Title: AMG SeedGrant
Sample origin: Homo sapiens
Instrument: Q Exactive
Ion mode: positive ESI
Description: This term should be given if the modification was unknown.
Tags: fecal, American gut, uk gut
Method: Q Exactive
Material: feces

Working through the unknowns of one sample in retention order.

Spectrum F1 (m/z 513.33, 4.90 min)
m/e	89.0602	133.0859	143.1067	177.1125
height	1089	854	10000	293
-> Small ions: 143.1067 C8H15O2+, 89.0602 C4H9O2+.

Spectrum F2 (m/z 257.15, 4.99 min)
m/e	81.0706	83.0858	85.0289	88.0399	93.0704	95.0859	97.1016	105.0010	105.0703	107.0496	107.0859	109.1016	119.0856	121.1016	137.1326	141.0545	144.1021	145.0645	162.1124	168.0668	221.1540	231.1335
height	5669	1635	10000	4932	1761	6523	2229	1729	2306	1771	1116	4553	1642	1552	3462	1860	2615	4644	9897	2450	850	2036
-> Small ions: 144.1021 C7H14NO2+, 137.1326 C10H17+, 121.1016 C9H13+, 119.0856 C9H11+, 109.1016 C8H13+, 107.0859 C8H11+, 107.0496 C7H7O+, 105.0703 C8H9+, 97.1016 C7H13+, 95.0859 C7H11+, 93.0704 C7H9+, 88.0399 C3H6NO2+, 85.0289 C4H5O2+, 83.0858 C6H11+, 81.0706 C6H9+.

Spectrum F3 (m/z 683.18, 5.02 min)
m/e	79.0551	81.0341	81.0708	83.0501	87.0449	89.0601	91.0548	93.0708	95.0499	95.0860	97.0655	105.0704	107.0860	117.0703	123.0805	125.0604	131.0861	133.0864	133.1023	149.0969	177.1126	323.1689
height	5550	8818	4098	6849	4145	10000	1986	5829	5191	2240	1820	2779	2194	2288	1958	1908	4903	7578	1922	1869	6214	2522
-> Small ions: 149.0969 C10H13O+, 131.0861 C10H11+, 125.0604 C7H9O2+, 123.0805 C8H11O+, 117.0703 C9H9+, 107.0860 C8H11+, 105.0704 C8H9+, 97.0655 C6H9O+, 95.0860 C7H11+, 95.0499 C6H7O+, 91.0548 C7H7+, 89.0601 C4H9O2+, 81.0341 C5H5O+.

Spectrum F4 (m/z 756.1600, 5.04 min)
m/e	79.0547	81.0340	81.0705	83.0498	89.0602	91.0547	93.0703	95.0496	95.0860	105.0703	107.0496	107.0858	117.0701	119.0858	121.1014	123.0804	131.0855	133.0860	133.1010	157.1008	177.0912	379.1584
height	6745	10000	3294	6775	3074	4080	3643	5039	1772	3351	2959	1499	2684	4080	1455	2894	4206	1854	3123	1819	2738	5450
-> Small ions: 157.1008 C12H13+, 131.0855 C10H11+, 123.0804 C8H11O+, 121.1014 C9H13+, 119.0858 C9H11+, 117.0701 C9H9+, 107.0858 C8H11+, 107.0496 C7H7O+, 105.0703 C8H9+, 95.0860 C7H11+, 95.0496 C6H7O+, 93.0703 C7H9+, 91.0547 C7H7+, 89.0602 C4H9O2+, 83.0498 C5H7O+, 81.0705 C6H9+, 81.0340 C5H5O+, 79.0547 C6H7+.

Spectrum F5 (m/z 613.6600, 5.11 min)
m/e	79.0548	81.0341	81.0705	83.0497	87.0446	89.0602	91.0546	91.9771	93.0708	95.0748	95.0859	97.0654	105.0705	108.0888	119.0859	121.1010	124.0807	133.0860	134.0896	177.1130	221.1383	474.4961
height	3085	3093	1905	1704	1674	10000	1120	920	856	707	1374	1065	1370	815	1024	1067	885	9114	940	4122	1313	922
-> Small ions: 121.1010 C9H13+, 119.0859 C9H11+, 105.0705 C8H9+, 97.0654 C6H9O+, 95.0859 C7H11+, 91.0546 C7H7+, 89.0602 C4H9O2+, 87.0446 C4H7O2+, 83.0497 C5H7O+, 81.0705 C6H9+, 81.0341 C5H5O+, 79.0548 C6H7+.

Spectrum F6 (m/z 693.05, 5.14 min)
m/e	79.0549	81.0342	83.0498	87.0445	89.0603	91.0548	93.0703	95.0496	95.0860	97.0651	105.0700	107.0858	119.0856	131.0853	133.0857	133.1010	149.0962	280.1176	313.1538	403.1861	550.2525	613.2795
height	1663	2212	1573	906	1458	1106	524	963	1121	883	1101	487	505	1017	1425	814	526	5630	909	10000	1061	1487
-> Small ions: 149.0962 C10H13O+, 131.0853 C10H11+, 119.0856 C9H11+, 105.0700 C8H9+, 97.0651 C6H9O+, 95.0860 C7H11+, 95.0496 C6H7O+, 93.0703 C7H9+, 91.0548 C7H7+, 89.0603 C4H9O2+, 87.0445 C4H7O2+, 83.0498 C5H7O+, 81.0342 C5H5O+, 79.0549 C6H7+.

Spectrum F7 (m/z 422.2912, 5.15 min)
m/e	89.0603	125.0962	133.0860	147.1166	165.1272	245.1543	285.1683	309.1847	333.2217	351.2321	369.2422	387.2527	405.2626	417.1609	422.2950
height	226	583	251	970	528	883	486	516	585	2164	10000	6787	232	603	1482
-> Small ions: 147.1166 C11H15+, 125.0962 C8H13O+.

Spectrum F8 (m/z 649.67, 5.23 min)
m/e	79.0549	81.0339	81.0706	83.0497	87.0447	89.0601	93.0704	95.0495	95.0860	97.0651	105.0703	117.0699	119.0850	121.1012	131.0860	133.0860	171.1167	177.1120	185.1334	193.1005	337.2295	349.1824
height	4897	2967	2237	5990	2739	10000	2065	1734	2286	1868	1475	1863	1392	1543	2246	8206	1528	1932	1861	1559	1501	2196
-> Small ions: 171.1167 C13H15+, 131.0860 C10H11+, 121.1012 C9H13+, 119.0850 C9H11+, 117.0699 C9H9+, 105.0703 C8H9+, 97.0651 C6H9O+, 95.0860 C7H11+, 95.0495 C6H7O+, 93.0704 C7H9+, 89.0601 C4H9O2+, 87.0447 C4H7O2+, 83.0497 C5H7O+, 81.0706 C6H9+, 81.0339 C5H5O+, 79.0549 C6H7+.

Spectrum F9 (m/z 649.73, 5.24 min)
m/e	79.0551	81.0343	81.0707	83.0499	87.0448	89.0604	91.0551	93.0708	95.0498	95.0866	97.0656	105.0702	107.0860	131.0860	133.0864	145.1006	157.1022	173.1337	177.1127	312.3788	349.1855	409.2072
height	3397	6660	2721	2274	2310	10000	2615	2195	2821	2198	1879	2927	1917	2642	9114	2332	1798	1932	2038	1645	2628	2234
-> Small ions: 145.1006 C11H13+, 131.0860 C10H11+, 107.0860 C8H11+, 105.0702 C8H9+, 97.0656 C6H9O+, 95.0498 C6H7O+, 91.0551 C7H7+, 89.0604 C4H9O2+, 87.0448 C4H7O2+, 83.0499 C5H7O+, 81.0707 C6H9+, 81.0343 C5H5O+.

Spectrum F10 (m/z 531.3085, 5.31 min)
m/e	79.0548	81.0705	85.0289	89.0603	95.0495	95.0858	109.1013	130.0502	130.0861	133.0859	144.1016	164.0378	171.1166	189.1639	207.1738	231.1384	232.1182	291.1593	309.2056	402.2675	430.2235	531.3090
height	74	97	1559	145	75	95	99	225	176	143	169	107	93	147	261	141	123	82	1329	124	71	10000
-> Small ions: 171.1166 C13H15+, 130.0502 C5H8NO3+, 109.1013 C8H13+, 95.0858 C7H11+, 89.0603 C4H9O2+, 85.0289 C4H5O2+, 81.0705 C6H9+.

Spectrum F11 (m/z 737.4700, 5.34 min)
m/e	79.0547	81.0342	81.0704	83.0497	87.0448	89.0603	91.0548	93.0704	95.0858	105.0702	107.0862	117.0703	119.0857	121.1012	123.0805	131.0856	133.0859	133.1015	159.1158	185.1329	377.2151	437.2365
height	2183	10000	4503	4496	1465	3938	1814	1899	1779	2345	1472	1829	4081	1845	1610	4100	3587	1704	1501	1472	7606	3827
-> Small ions: 131.0856 C10H11+, 123.0805 C8H11O+, 121.1012 C9H13+, 119.0857 C9H11+, 117.0703 C9H9+, 107.0862 C8H11+, 105.0702 C8H9+, 95.0858 C7H11+, 93.0704 C7H9+, 91.0548 C7H7+, 89.0603 C4H9O2+, 87.0448 C4H7O2+, 83.0497 C5H7O+, 81.0704 C6H9+, 81.0342 C5H5O+, 79.0547 C6H7+.

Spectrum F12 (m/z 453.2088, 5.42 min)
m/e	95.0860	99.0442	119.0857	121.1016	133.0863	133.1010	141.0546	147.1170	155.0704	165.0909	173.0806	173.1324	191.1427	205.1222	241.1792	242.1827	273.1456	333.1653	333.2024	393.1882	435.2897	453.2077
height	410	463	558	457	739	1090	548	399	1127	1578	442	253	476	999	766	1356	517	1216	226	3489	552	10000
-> Small ions: 173.1324 C13H17+, 155.0704 C8H11O3+, 147.1170 C11H15+, 141.0546 C7H9O3+, 121.1016 C9H13+, 119.0857 C9H11+, 99.0442 C5H7O2+, 95.0860 C7H11+.

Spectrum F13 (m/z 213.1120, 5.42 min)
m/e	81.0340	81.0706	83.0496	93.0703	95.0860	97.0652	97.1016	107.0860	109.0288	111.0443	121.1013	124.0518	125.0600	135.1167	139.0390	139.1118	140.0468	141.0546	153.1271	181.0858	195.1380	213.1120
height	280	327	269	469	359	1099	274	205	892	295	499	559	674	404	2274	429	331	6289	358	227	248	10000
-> Small ions: 141.0546 C7H9O3+, 139.1118 C9H15O+, 139.0390 C7H7O3+, 135.1167 C10H15+, 125.0600 C7H9O2+, 121.1013 C9H13+, 109.0288 C6H5O2+, 97.0652 C6H9O+, 95.0860 C7H11+, 93.0703 C7H9+, 81.0706 C6H9+.

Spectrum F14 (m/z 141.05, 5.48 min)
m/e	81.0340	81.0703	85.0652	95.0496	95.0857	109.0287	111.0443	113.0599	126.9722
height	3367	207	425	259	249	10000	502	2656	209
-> No confident match or formula.

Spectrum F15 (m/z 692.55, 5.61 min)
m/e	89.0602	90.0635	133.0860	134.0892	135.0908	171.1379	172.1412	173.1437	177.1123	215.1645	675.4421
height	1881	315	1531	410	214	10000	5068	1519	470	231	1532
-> Small ions: 89.0602 C4H9O2+.

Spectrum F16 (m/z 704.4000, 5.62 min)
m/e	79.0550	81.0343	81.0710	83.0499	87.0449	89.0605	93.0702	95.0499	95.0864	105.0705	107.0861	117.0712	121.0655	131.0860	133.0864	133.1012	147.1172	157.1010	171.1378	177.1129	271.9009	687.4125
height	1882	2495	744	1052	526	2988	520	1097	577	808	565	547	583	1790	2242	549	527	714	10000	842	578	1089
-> Small ions: 157.1010 C12H13+, 147.1172 C11H15+, 131.0860 C10H11+, 121.0655 C8H9O+, 107.0861 C8H11+, 105.0705 C8H9+, 95.0499 C6H7O+, 93.0702 C7H9+, 89.0605 C4H9O2+, 83.0499 C5H7O+, 81.0343 C5H5O+, 79.0550 C6H7+.

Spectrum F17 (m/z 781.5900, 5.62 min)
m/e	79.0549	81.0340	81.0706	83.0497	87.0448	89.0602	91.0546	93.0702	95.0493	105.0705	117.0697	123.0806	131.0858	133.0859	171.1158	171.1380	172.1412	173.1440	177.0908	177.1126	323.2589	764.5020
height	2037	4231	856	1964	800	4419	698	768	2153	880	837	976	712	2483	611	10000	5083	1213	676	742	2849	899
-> Small ions: 131.0858 C10H11+, 123.0806 C8H11O+, 117.0697 C9H9+, 105.0705 C8H9+, 95.0493 C6H7O+, 93.0702 C7H9+, 91.0546 C7H7+, 89.0602 C4H9O2+, 87.0448 C4H7O2+, 83.0497 C5H7O+, 81.0706 C6H9+, 81.0340 C5H5O+, 79.0549 C6H7+.

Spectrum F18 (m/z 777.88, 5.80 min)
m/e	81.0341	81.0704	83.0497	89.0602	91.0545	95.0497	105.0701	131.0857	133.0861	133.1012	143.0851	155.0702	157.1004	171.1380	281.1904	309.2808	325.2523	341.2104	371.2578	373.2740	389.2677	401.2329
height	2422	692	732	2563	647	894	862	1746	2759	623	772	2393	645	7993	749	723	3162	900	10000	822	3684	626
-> Small ions: 155.0702 C8H11O3+, 143.0851 C11H11+, 131.0857 C10H11+, 105.0701 C8H9+, 95.0497 C6H7O+, 91.0545 C7H7+, 89.0602 C4H9O2+, 83.0497 C5H7O+, 81.0704 C6H9+, 81.0341 C5H5O+.

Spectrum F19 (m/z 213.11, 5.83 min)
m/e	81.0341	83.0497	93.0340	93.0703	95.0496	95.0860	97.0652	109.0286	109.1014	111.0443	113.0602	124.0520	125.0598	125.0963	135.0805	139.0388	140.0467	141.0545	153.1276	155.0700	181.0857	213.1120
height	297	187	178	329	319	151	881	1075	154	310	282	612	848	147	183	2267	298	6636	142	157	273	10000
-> Not annotated.

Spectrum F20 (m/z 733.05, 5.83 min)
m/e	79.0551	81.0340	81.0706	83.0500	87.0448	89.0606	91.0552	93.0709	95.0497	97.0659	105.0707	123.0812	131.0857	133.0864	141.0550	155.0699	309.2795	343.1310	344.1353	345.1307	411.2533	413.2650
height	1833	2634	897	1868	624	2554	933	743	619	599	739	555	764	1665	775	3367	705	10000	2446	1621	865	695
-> Small ions: 141.0550 C7H9O3+, 131.0857 C10H11+, 123.0812 C8H11O+, 105.0707 C8H9+, 95.0497 C6H7O+, 87.0448 C4H7O2+, 81.0706 C6H9+, 81.0340 C5H5O+.

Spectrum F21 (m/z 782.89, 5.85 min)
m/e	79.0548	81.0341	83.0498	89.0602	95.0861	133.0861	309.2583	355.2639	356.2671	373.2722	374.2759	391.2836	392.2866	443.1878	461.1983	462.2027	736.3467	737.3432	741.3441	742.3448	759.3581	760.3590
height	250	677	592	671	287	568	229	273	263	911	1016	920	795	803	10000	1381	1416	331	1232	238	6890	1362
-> Small ions: 89.0602 C4H9O2+, 83.0498 C5H7O+, 81.0341 C5H5O+.

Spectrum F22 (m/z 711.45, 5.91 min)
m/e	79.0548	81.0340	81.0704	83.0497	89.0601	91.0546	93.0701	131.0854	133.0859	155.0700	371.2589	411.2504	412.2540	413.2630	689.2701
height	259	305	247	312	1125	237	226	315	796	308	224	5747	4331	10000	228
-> Small ions: 89.0601 C4H9O2+.
